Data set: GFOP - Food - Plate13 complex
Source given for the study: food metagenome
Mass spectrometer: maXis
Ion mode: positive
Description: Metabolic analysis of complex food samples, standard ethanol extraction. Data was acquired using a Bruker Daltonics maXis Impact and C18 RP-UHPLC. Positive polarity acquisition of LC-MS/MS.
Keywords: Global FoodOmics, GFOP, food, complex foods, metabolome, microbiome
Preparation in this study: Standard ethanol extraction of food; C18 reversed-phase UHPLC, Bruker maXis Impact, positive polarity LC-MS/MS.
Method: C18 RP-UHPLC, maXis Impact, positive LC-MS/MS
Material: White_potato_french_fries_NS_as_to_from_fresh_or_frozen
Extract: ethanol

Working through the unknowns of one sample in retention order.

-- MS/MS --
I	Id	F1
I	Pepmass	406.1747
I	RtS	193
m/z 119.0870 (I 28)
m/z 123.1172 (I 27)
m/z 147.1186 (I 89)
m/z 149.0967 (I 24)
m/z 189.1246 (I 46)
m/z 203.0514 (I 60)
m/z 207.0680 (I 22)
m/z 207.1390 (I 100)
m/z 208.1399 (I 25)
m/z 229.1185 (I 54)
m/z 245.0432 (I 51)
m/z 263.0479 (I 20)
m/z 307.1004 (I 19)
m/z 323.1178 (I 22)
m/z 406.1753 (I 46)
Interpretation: Fragments with one fitting formula: 149.0967 C10H13O+, 123.1172 C9H15+. No confident formula. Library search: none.

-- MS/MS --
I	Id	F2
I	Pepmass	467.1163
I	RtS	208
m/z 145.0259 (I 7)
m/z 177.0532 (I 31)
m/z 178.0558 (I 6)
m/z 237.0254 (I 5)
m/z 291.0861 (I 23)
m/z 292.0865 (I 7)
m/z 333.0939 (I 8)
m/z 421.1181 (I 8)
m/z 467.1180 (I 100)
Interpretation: [M+Na]+ of C19H24O12; probably COc1cc(C=CC(=O)OCC(O)COC2OC(C(=O)O)C(O)C(O)C2O)ccc1O or a near isomer. Likely class: Organooxygen compounds. Confidence 0.79.
Structure candidates for C19H24O12 [M+Na]+, most likely first: COc1cc(C=CC(=O)OCC(O)COC2OC(C(=O)O)C(O)C(O)C2O)ccc1O, p=20%; COc1cc(C=CC(=O)OCC(CO)OC2OC(C(=O)O)C(O)C(O)C2O)ccc1O (in silico), p=4%; not listed, p=76%
Peak assignments: 467.1180: C19H24NaO12+ (precursor); 333.0939: C15H18NaO7+; 237.0254: C7H9O9+; 177.0532: C8H10NaO3+; 145.0259: C7H6NaO2+

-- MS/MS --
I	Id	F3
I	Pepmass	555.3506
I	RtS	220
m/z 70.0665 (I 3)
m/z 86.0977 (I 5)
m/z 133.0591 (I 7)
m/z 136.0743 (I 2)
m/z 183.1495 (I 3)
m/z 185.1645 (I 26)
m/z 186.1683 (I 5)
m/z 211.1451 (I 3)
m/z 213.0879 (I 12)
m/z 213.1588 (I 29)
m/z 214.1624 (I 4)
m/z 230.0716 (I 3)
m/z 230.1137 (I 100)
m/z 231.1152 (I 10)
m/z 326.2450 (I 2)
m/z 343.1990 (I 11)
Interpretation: C26H47N6O7+; most likely C26H46N6O7 as [M+H]+. No structure assigned. Likely class: Polypeptides. Confidence 0.89.
Peak assignments: 343.1990: C15H27N4O5+; 230.1137: C9H16N3O4+; 185.1645: C10H21N2O+

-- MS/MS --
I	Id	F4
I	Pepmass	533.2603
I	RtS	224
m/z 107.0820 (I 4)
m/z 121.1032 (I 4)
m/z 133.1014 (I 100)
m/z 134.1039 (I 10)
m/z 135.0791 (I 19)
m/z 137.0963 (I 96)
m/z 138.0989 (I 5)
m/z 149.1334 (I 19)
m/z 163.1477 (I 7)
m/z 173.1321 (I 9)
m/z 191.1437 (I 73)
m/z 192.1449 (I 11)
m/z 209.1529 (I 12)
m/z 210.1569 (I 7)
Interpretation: Tentatively CC1=CC(=O)CC(C)(C)C1C=CC(C)OC1OC(CO)C(O)C(O)C1OC1OC(CO)C(O)C(O)C1O or a related isomer (C25H40O12, [M+H]+). Likely class: Fatty Acyls. Confidence 0.51.
Structure candidates for C25H40O12 [M+H]+, most likely first: CC1=CC(=O)CC(C)(C)C1C=CC(C)OC1OC(CO)C(O)C(O)C1OC1OC(CO)C(O)C(O)C1O, p=12%; CC1=CC(=O)CC(C)(C)C1C=CC(C)OC1OC(COC2OC(CO)C(O)C(O)C2O)C(O)C(O)C1O, p=11%; not listed, p=77%
Peak assignments: 209.1529: C13H21O2+; 191.1437: C13H19O+; 173.1321: C13H17+; 163.1477: C12H19+; 149.1334: C11H17+; 137.0963: C9H13O+; 133.1014: C10H13+

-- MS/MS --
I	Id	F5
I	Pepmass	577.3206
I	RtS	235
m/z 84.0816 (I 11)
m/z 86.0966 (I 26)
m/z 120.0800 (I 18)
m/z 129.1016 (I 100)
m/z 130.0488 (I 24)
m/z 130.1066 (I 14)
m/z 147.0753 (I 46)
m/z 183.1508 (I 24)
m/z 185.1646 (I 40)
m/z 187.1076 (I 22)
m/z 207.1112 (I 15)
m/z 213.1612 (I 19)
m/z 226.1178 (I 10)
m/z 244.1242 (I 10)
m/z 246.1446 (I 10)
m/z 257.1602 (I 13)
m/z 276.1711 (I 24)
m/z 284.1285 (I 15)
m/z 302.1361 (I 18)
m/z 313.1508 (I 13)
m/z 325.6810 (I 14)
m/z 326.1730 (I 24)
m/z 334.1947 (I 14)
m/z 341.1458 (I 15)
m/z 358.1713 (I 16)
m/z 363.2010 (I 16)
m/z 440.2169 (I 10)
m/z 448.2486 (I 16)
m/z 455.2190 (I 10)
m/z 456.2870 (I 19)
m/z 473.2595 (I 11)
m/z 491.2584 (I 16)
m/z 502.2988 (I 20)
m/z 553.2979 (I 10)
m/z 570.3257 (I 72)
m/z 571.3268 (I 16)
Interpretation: Fragments with one fitting formula: 86.0966 C5H12N+, 84.0816 C5H10N+. Commonly read as 86.0966 (leucine or isoleucine immonium), though other structures fit. No confident formula. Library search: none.

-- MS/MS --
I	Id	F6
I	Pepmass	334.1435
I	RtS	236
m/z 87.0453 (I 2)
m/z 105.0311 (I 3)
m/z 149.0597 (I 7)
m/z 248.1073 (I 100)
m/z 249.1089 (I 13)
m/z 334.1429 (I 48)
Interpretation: Ranked ion formulas (unconfirmed): C18H21FNO4+, score 0.09. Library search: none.

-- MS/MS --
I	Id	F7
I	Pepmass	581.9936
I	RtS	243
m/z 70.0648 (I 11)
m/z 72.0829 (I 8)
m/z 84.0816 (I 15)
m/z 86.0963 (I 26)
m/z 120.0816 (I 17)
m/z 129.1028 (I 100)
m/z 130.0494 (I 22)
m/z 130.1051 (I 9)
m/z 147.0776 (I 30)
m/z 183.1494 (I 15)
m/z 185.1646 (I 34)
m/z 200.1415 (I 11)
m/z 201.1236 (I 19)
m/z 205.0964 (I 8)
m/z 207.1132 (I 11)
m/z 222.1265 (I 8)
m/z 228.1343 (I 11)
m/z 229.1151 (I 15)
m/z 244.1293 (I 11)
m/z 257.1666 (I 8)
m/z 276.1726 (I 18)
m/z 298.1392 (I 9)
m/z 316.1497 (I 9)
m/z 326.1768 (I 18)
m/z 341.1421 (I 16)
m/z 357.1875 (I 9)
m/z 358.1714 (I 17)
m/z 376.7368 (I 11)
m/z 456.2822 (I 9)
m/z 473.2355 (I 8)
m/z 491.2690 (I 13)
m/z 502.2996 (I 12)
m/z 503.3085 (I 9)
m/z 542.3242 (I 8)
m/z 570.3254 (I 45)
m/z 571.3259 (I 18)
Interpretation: Fragments with one fitting formula: 130.0494 C5H8NO3+, 120.0816 C8H10N+, 86.0963 C5H12N+, 84.0816 C5H10N+, 70.0648 C4H8N+. Commonly read as 120.0816 (phenylalanine immonium), 86.0963 (leucine or isoleucine immonium), though other structures fit. No confident formula. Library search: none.

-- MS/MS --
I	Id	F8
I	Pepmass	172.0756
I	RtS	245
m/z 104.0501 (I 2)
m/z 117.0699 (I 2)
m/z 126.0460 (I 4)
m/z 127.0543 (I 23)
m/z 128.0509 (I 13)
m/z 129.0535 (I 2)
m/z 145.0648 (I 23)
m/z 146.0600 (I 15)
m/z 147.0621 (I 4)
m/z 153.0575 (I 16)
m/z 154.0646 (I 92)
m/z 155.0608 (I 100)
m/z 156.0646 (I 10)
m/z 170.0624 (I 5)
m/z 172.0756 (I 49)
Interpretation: C11H10NO+; most likely C11H9NO as [M+H]+. No structure assigned. Confidence 1.00.
Structure candidates for C11H9NO [M+H]+, most likely first: 6-phenyl-1H-pyridin-2-one, O=c1cccc(-c2ccccc2)[nH]1, p=8%; 5-phenyl-1H-pyridin-2-one, O=c1ccc(-c2ccccc2)c[nH]1, p=5%; not listed, p=87%
Peak assignments: 172.0756: C11H10NO+ (precursor); 154.0646: C11H8N+ (H2O lost); 153.0575: C11H7N+•; 146.0600: C9H8NO+ (C2H2 lost); 145.0648: C10H9O+ (HCN lost); 127.0543: C10H7+ (CH3NO lost)

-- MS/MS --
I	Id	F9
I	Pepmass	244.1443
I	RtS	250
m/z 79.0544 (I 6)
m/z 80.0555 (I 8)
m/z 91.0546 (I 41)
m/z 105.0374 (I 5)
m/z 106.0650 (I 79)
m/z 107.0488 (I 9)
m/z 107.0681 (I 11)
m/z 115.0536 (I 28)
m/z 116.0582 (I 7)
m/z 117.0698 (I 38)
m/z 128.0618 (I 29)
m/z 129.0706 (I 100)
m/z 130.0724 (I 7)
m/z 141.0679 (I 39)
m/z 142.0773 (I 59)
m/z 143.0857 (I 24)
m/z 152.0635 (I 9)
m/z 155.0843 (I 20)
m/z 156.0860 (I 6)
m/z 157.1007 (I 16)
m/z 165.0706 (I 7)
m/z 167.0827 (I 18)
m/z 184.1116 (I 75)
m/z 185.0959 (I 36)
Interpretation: Best ion formula, uncertain: C14H18N3O+. Confidence 0.61.
Peak assignments: 185.0959: C13H13O+ (CH5N3 lost); 184.1116: C13H14N+ (CH4N2O lost); 165.0706: C13H9+ (CH9N3O lost); 157.1007: C12H13+ (C2H5N3O lost); 143.0857: C11H11+; 142.0773: C11H10+•; 129.0706: C10H9+; 128.0618: C10H8+•; 117.0698: C9H9+; 115.0536: C9H7+; 107.0488: C7H7O+; 106.0650: C7H8N+; 91.0546: C7H7+; 79.0544: C6H7+

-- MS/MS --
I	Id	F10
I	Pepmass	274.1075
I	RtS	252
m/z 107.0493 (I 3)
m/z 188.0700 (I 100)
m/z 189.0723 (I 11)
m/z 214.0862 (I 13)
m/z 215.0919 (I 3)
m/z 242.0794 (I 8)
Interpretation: C15H16NO4+; most likely C15H15NO4 as [M+H]+. No structure assigned. Confidence 0.72.
Peak assignments: 214.0862: C13H12NO2+ (C2H4O2 lost); 188.0700: C11H10NO2+ (C4H6O2 lost)

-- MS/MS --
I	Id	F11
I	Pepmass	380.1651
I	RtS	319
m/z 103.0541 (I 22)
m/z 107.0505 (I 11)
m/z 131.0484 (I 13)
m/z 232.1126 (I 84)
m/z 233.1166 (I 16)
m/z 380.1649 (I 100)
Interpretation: C26H22NO2+; most likely C26H22NO2 as [M]+. No structure assigned. Confidence 0.74.
Structure candidates for C26H22NO2 [M]+, most likely first: O=C(O)C(Cc1ccccc1)[n+]1cc(-c2ccccc2)cc(-c2ccccc2)c1 (in silico), p=7%; O=C(O)C(Cc1ccccc1)[n+]1c(-c2ccccc2)cccc1-c1ccccc1 (in silico), p=5%; not listed, p=88%
Peak assignments: 380.1649: C26H22NO2+ (precursor); 232.1126: C17H14N+; 131.0484: C9H7O+; 103.0541: C8H7+

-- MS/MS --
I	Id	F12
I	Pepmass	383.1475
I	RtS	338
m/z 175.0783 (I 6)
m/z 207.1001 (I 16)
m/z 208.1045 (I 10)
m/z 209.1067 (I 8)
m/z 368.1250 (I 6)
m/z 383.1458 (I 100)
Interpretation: Ion formula C20H24NaO6+; adduct and structure open. Another ion of the same compound would help confirm this.

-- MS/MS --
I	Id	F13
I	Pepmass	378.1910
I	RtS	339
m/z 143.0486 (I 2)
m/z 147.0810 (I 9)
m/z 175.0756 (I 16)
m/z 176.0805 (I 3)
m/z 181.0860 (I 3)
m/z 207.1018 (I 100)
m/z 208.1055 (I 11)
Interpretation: C20H28NO6+; most likely C20H24O6 as [M+NH4]+. No structure assigned. Confidence 0.76.
Structure candidates for C20H24O6 [M+NH4]+, most likely first: COc1cc(C2CC(C)c3cc(OC)c(O)c(OC)c32)cc(OC)c1O, p=18%; COc1cc(C=CC(C)c2cc(OC)c(O)c(OC)c2)cc(OC)c1O, p=9%; COc1cc(C2CCCc3cc(OC)c(O)c(OC)c32)cc(OC)c1O (in silico), p=3%; not listed, p=70%
Peak assignments: 207.1018: C12H15O3+; 175.0756: C11H11O2+; 147.0810: C10H11O+

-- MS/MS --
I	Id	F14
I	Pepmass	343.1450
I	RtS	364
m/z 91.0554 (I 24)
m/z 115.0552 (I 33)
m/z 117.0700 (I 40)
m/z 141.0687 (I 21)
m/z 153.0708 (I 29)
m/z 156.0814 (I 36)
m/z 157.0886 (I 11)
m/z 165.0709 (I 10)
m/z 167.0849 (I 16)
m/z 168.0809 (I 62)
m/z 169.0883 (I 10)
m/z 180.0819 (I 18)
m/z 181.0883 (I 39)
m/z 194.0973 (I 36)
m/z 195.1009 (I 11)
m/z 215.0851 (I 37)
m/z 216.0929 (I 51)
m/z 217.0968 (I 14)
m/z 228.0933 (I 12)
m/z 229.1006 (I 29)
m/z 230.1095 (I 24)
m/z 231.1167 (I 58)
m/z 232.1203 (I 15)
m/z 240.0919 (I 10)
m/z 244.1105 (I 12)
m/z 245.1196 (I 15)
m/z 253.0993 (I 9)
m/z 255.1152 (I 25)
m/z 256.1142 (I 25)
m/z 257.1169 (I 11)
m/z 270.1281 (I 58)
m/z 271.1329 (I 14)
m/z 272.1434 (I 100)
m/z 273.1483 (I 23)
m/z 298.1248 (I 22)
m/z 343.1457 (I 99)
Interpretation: Best ion formula, uncertain: C22H19N2O2+. Confidence 0.54.
Structure candidates for C22H18N2O2 [M+H]+, most likely first: Cn1c2c(c3ccccc31)C1C(=O)NC(=O)C1C1Cc3ccccc3C21, p=34%; O=C1NC(=O)C2C1c1c([nH]c3ccccc13)C1CCc3ccccc3C12, p=6%; not listed, p=60%
Peak assignments: 343.1457: C22H19N2O2+ (precursor); 298.1248: C21H16NO+ (CH3NO lost); 272.1434: C20H18N+ (C2HNO2 lost); 270.1281: C20H16N+ (C2H3NO2 lost); 256.1142: C19H14N+ (C3H5NO2 lost); 253.0993: C15H13N2O2+ (C7H6 lost); 245.1196: C18H15N+•; 231.1167: C18H15+; 230.1095: C18H14+•; 229.1006: C18H13+; 228.0933: C18H12+•; 216.0929: C17H12+•; 215.0851: C17H11+; 194.0973: C14H12N+; 181.0883: C13H11N+•; 180.0819: C13H10N+; 168.0809: C12H10N+; 167.0849: C13H11+; 165.0709: C13H9+; 157.0886: C11H11N+•; 156.0814: C11H10N+; 153.0708: C12H9+; 117.0700: C9H9+; 115.0552: C9H7+; 91.0554: C7H7+

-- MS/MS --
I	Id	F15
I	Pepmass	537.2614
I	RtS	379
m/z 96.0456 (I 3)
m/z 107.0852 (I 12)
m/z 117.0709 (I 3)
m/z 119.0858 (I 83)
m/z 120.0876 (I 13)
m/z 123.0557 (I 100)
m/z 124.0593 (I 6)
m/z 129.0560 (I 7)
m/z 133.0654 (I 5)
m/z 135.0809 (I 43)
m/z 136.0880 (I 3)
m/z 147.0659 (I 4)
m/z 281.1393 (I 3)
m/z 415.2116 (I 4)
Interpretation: Fragments with one fitting formula: 119.0858 C9H11+, 107.0852 C8H11+. No confident formula. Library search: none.

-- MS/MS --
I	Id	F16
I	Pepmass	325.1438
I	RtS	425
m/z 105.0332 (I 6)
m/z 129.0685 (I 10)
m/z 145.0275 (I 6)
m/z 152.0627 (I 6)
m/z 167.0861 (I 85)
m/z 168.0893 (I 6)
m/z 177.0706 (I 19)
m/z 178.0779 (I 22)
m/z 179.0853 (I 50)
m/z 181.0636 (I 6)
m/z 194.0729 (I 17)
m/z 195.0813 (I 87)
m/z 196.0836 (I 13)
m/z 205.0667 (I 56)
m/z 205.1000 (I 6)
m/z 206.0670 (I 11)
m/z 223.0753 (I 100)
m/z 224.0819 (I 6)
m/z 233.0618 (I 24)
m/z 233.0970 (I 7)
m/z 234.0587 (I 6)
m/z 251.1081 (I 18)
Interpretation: C20H21O4+; most likely C20H20O4 as [M+H]+. No structure assigned. Confidence 0.86.
Structure candidates for C20H20O4 [M+H]+, most likely first: diethyl (E)-2,3-diphenylbut-2-enedioate, CCOC(=O)C(=C(C(=O)OCC)c1ccccc1)c1ccccc1, p=34%; not listed, p=66%
Peak assignments: 251.1081: C17H15O2+ (C3H6O2 lost); 233.0970: C17H13O+ (C3H8O3 lost); 223.0753: C15H11O2+; 195.0813: C14H11O+; 194.0729: C14H10O+•; 179.0853: C14H11+; 178.0779: C14H10+•; 177.0706: C14H9+; 167.0861: C13H11+; 145.0275: C9H5O2+; 105.0332: C7H5O+
